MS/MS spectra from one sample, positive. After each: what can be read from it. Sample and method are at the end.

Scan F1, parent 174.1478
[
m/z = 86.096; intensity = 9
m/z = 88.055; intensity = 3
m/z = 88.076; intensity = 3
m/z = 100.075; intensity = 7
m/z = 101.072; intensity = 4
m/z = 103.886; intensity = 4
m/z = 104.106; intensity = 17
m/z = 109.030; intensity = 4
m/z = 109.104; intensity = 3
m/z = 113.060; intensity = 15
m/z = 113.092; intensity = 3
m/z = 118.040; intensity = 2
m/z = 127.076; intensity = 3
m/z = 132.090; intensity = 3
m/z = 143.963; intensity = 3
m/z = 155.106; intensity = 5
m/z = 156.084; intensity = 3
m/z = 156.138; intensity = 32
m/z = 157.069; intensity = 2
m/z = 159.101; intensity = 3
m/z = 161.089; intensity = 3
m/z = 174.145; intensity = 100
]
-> Candidate ion formulas, none certain: C9H20NO2+ (score 0.82, explains 37%). If right, neutral C9H19NO2, [M+H]+. Precursor loses H2O to 156.138. Low-mass fragments fit 104.106 C5H14NO+, 88.076 C4H10NO+, 86.096 C5H12N+. Often a marker: 104.106 (choline), 86.096 (leucine or isoleucine immonium); isomers are possible. Retention time: 151 s.

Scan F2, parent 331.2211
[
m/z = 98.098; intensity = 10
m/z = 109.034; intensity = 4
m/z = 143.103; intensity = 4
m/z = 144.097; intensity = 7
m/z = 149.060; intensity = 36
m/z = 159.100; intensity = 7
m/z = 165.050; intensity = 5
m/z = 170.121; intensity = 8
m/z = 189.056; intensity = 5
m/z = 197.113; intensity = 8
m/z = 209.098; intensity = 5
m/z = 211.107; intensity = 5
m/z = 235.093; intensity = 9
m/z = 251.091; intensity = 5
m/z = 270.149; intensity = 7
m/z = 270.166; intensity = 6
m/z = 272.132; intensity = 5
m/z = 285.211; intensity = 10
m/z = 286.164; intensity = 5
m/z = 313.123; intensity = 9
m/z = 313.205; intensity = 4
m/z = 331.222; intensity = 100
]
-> Ion formula probably C16H31N2O5+. This spectrum alone may not be enough to confirm it. Retention time: 152 s.

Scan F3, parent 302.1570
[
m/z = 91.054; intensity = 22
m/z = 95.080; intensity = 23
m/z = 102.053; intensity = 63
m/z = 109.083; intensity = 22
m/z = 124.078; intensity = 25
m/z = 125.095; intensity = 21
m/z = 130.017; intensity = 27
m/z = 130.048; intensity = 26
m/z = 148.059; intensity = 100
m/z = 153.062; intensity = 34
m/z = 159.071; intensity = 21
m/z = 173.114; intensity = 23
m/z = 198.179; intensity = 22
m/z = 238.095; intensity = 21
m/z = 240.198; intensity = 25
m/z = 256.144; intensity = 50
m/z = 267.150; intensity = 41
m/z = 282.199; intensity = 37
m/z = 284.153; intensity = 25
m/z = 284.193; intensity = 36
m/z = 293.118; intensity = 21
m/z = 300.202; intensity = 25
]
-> Ion formula C14H24NO6+; adduct and structure open. A better scan would help confirm this. Much of the strong signal is not assigned to this ion. Retention time: 171 s.

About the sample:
Organism or sample type: Homo sapiens
Acquired on: maXis
Material: skin swab
Treatment: decomposition of donor body outdoors
Extract: 80% methanol
Clinical group: deceased
Method: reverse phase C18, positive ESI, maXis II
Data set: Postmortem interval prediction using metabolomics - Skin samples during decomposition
